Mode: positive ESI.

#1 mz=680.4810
121.1034:11 429.2823:13 495.2667:73[C30H40O4P+] 496.2673:30 551.3282:100[C34H48O4P+] 552.3294:38 553.3381:17[C34H50O4P+] 607.3914:78[C38H56O4P+ (C4H11N lost)] 608.3981:34 609.3917:12 619.3563:12 663.4558:72[C42H64O4P+ (NH3 lost)] 664.4512:25[C41H63NO4P+ (CH4 lost)] 678.4112:16
Interpretation: Tentative composition C42H67NO4P+. Likely class: Organic phosphoric acids and derivatives. Confidence 0.86. tR 10.0 min.

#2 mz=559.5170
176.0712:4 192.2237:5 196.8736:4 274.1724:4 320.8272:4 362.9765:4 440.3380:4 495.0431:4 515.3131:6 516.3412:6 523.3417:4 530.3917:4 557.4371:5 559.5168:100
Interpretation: Tentative composition C34H68N2NaO2+. Another ion of the same compound would help confirm this. tR 10.6 min.

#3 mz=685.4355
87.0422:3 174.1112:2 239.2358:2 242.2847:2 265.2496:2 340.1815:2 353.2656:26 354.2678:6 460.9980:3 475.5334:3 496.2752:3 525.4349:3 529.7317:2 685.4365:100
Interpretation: Composition C42H63NaO4P+; not identified further. Another ion of the same compound would help confirm this. tR 8.6 min.

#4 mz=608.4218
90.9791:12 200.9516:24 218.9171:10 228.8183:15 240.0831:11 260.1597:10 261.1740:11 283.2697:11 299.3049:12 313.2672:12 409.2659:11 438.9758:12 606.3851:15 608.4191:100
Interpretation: Tentative composition C38H55N3NaO2+. Another ion of the same compound would help confirm this. tR 11.8 min.

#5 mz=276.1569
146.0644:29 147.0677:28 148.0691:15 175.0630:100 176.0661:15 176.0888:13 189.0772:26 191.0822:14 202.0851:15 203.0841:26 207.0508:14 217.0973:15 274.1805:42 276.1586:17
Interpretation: Composition C16H22NO3+; not identified further. This scan alone may not settle the call. Some main peaks are unassigned, so the spectrum may be mixed. tR 9.6 min.

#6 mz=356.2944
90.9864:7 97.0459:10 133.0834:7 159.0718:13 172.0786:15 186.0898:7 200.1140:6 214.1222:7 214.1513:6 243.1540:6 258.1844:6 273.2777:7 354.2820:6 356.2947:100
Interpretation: Tentative composition C24H38NO+. This scan alone may not settle the call. tR 8.8 min.

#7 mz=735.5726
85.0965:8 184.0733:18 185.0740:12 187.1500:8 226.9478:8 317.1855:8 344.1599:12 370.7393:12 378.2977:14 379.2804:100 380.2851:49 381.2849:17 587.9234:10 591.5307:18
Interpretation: Tentative composition C42H80NaO8+. This scan alone may not settle the call. Confidence 0.86. tR 8.7 min.

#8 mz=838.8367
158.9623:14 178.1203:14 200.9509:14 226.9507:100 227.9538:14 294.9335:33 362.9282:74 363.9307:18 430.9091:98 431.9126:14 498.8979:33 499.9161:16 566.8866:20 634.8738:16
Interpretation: Reads as salt cluster ion (C12H12O24Na13+). This scan alone may not settle the call. Confidence 0.70. tR 13.2 min.

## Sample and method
Source given for the study: Homo sapiens
Instrument: maXis
Preparation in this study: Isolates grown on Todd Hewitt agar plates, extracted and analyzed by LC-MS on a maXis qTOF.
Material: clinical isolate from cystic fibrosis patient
Medium: Todd Hewitt agar
Project: CF Strains Todd Hewitt Agar
